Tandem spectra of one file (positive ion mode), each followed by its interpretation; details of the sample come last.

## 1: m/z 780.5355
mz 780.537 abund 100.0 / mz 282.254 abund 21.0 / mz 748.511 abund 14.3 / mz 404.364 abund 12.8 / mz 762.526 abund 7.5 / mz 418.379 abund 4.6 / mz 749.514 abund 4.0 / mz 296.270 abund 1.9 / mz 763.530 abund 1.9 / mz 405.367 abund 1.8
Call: Neutral losses: H2O to 762.526, CH4O to 748.511. It comes off at 5.6 min.

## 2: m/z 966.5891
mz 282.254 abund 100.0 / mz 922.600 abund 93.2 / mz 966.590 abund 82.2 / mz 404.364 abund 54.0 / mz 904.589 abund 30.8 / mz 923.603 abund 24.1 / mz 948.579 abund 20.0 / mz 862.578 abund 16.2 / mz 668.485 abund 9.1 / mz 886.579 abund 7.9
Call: Neutral losses: H2O to 948.579, CO2 to 922.600. It comes off at 5.6 min.

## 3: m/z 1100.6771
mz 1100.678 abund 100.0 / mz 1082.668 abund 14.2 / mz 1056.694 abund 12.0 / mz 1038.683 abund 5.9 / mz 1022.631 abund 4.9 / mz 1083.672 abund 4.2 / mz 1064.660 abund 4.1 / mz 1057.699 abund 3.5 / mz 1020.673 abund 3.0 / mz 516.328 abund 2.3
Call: Neutral losses: H2O to 1082.668, C6H6 to 1022.631. It comes off at 5.6 min.

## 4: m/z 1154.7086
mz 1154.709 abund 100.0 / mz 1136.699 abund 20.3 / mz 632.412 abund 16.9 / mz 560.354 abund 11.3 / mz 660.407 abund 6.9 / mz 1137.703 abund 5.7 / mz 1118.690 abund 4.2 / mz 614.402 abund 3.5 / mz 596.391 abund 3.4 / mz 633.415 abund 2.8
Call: Tentative composition C63H100N3O16+. It comes off at 5.6 min.

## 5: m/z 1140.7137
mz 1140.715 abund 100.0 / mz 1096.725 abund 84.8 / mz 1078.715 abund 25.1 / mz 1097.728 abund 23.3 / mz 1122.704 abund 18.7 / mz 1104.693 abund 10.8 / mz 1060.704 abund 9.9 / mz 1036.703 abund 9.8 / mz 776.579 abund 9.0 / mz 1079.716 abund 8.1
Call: Tentative composition C64H102NO16+. This scan alone may not settle the call. It comes off at 5.7 min.

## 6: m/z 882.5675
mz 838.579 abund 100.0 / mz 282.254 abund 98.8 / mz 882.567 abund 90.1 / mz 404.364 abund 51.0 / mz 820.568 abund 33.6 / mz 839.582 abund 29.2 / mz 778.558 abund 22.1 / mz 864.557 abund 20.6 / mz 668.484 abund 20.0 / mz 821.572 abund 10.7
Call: Neutral losses: H2O to 864.557, CO2 to 838.579. It comes off at 5.7 min.

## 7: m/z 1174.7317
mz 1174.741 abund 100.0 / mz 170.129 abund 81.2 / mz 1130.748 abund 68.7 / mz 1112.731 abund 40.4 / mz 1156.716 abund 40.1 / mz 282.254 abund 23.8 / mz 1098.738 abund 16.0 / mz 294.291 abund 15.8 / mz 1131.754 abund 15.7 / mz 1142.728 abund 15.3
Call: By mass alone: 170.129 C8H16N3O+. It comes off at 5.7 min.

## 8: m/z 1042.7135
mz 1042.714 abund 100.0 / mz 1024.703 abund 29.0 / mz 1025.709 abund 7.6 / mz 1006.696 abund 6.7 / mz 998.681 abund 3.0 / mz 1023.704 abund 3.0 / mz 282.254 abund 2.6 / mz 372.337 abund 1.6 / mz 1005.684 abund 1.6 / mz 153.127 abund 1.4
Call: Neutral losses: H2O to 1024.703, 2 H2O to 1006.696. It comes off at 5.7 min.

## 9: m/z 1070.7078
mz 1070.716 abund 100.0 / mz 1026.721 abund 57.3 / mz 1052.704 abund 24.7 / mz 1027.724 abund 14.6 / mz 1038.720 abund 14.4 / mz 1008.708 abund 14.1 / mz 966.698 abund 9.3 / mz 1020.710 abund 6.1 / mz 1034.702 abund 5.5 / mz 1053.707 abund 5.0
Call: Tentative composition C56H100N3O16+. Confidence 0.72. It comes off at 5.7 min.
Peak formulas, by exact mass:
966.698 = C53H96N3O12+
1008.708 = C55H98N3O13+ (CH2O3 lost)
1026.721 = C55H100N3O14+ (CO2 lost)
1070.716 = C56H100N3O16+ (precursor)

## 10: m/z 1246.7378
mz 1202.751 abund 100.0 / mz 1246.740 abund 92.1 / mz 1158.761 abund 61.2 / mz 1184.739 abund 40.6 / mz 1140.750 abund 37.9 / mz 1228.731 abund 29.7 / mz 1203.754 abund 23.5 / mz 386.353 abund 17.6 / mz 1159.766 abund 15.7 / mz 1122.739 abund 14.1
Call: Tentative composition C62H108N3O22+. Another ion of the same compound would help confirm this. Confidence 0.65. It comes off at 5.7 min.
Peak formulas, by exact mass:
386.353 = C25H44N3+
1122.739 = C60H104N3O16+
1140.750 = C60H106N3O17+
1158.761 = C60H108N3O18+ (C2O4 lost)
1184.739 = C61H106N3O19+ (CH2O3 lost)
1202.751 = C61H108N3O20+ (CO2 lost)
1228.731 = C62H106N3O21+ (H2O lost)
1246.740 = C62H108N3O22+ (precursor)

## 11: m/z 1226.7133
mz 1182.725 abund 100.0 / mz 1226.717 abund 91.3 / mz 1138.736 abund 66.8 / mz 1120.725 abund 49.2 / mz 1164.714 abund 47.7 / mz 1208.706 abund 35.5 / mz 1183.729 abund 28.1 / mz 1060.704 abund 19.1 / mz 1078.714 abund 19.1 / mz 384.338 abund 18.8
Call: Neutral losses: H2O to 1208.706, CO2 to 1182.725. It comes off at 5.7 min.

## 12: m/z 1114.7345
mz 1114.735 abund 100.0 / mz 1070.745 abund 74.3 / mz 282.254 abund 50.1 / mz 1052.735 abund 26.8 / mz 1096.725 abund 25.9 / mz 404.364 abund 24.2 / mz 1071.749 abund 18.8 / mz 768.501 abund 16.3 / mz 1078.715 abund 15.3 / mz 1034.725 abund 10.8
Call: Neutral losses: H2O to 1096.725, 2 H2O to 1078.715, CO2 to 1070.745. It comes off at 5.7 min.

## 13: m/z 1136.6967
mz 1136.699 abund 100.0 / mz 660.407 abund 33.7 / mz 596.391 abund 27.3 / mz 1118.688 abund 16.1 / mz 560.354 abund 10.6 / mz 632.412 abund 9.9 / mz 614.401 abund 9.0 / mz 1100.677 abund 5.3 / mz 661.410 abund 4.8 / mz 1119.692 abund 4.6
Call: Tentative composition C63H98N3O15+. Confidence 0.54. It comes off at 5.7 min.
Peak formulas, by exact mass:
660.407 = C32H58N3O11+
1100.677 = C63H94N3O13+ (2 H2O lost)
1118.688 = C63H96N3O14+ (H2O lost)
1136.699 = C63H98N3O15+ (precursor)

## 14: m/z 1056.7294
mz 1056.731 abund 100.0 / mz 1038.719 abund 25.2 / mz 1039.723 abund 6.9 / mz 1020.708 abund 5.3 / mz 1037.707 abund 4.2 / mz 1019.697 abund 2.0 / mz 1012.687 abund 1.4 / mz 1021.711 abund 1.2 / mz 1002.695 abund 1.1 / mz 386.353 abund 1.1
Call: [M+H]+ of C56H101N3O15; a weak lead is Amycin B, CNC(=N)NCCCC=CCCCC(C)CC(C)C1OC(=O)C(C)C(O)C=CC(C)C(O)CC(O)C(C)C(O)CCC(C)C(O)CC2(O)OC(CC(O)CC(O)CC(O)C(C)C(O)C=CC=CC1C)CC(O)C2O or something close to it. Confidence 0.51. It comes off at 5.7 min.
Peak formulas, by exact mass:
386.353 = C25H44N3+
1020.708 = C56H98N3O13+ (2 H2O lost)
1038.719 = C56H100N3O14+ (H2O lost)
1056.731 = C56H102N3O15+ (precursor)
Ranked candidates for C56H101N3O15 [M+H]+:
Amycin B, CNC(=N)NCCCC=CCCCC(C)CC(C)C1OC(=O)C(C)C(O)C=CC(C)C(O)CC(O)C(C)C(O)CCC(C)C(O)CC2(O)OC(CC(O)CC(O)CC(O)C(C)C(O)C=CC=CC1C)CC(O)C2O 18%
CN=C(N)NCCCC=CCCCC(C)CC(C)C1OC(=O)C(C)C(O)C=CC(C)C(O)C(C)C(O)C(C)C(O)CCCC(O)CC2(O)OC(CC(O)CC(O)CC(O)C(C)C(O)C=CC=CC1C)CC(O)C2O 4%
none of these 78%

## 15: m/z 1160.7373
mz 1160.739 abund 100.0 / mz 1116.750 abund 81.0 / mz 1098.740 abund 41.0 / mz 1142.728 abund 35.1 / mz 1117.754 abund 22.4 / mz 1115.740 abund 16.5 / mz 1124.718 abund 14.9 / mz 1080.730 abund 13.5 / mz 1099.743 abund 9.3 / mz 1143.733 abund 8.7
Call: Tentative composition C59H106N3O19+. Another ion of the same compound would help confirm this. Confidence 0.67. It comes off at 5.7 min.
Peak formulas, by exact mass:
1080.730 = C58H102N3O15+ (CH4O4 lost)
1098.740 = C58H104N3O16+ (CH2O3 lost)
1115.740 = C58H105N3O17+•
1116.750 = C58H106N3O17+ (CO2 lost)
1124.718 = C59H102N3O17+ (2 H2O lost)
1142.728 = C59H104N3O18+ (H2O lost)
1160.739 = C59H106N3O19+ (precursor)

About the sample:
Organism or sample type: Streptomyces sp.
Mass spectrometer: Q Exactive
Preparation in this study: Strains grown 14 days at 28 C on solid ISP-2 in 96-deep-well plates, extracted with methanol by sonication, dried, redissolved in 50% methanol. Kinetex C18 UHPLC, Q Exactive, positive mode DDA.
Material: culture extract
Method: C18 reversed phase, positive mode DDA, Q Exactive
Time: 14 days
Extract: methanol
Medium: ISP-2 agar
Title: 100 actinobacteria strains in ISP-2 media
Tags: Streptomyces, Natural Products, Actinobacteria
MassIVE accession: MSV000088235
